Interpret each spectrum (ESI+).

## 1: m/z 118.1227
44.050 = 381 <C2H6N+ loss of C4H10O>; 45.034 = 127 <C2H5O+ loss of C4H11N>
46.066 = 61 <C2H8N+ loss of C4H8O>; 55.935 = 180
58.066 = 594 <C3H8N+ loss of C3H8O>; 59.073 = 688
71.930 = 281; 72.081 = 229 <C4H10N+ loss of C2H6O>
72.937 = 999; 73.938 = 121
74.097 = 50 <C4H12N+ loss of C2H4O>; 89.939 = 102
100.112 = 168 <C6H14N+ loss of H2O>; 118.123 = 171 <precursor>
What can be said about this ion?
The ion is C6H16NO+. RT = 1232 s

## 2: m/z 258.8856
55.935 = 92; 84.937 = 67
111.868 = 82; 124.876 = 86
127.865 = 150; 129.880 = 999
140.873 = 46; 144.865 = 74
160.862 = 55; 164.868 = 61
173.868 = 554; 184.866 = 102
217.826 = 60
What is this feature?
Reads as inorganic or metal-containing ion. RT = 1249 s

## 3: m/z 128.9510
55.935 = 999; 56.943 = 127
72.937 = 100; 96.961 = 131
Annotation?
Reads as inorganic or metal-containing ion. RT = 1219 s

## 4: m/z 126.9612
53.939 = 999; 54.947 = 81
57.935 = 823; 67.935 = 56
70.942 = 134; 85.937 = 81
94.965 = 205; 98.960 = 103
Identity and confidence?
Reads as inorganic or metal-containing ion. RT = 1235 s

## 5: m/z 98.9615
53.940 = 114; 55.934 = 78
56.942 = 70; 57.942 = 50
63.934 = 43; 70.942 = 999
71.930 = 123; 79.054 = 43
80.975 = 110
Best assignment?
Reads as inorganic or metal-containing ion. RT = 1235 s

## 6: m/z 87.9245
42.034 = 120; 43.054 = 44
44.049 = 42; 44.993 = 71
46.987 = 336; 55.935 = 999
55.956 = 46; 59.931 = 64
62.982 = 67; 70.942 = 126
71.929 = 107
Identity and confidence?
Reads as inorganic or metal-containing ion. RT = 1254 s

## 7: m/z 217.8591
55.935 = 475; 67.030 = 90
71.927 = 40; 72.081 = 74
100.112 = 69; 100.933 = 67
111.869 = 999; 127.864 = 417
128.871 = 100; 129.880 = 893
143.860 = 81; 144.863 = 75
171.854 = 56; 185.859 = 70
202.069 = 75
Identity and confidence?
Reads as inorganic or metal-containing ion. RT = 1230 s

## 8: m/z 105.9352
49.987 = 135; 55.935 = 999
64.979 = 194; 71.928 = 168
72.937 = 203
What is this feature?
Reads as inorganic or metal-containing ion. RT = 1228 s

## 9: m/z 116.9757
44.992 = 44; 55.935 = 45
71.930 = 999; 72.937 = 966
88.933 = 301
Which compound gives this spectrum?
Reads as inorganic or metal-containing ion. RT = 1242 s

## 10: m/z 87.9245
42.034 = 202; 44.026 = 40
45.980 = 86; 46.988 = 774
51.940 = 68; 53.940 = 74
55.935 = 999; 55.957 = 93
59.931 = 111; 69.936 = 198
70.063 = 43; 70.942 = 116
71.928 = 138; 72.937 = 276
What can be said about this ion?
Reads as inorganic or metal-containing ion. RT = 1220 s

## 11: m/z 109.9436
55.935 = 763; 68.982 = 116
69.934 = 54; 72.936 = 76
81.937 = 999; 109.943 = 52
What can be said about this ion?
Reads as inorganic or metal-containing ion. RT = 1234 s

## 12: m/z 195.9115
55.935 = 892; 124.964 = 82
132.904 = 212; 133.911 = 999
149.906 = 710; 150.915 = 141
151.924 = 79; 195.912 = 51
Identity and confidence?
Reads as inorganic or metal-containing ion. RT = 1237 s

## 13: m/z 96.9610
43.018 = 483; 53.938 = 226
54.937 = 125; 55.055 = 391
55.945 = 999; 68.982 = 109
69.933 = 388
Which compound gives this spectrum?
Reads as inorganic or metal-containing ion. RT = 1228 s

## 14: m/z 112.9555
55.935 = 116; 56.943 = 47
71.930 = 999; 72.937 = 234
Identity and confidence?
Reads as inorganic or metal-containing ion. RT = 1222 s

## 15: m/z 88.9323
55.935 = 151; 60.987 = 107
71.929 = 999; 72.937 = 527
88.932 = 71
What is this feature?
Reads as inorganic or metal-containing ion. RT = 1243 s

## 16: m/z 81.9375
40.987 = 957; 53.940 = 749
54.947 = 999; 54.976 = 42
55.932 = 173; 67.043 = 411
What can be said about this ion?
Reads as inorganic or metal-containing ion. RT = 1245 s

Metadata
Source: Homo sapiens
Instrument: 6545 Q-TOF LC/MS
Study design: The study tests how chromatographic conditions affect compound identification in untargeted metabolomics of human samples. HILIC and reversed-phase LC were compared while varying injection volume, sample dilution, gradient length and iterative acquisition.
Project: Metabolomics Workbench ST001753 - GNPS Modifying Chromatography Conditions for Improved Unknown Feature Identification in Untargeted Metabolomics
Tags: GNPS
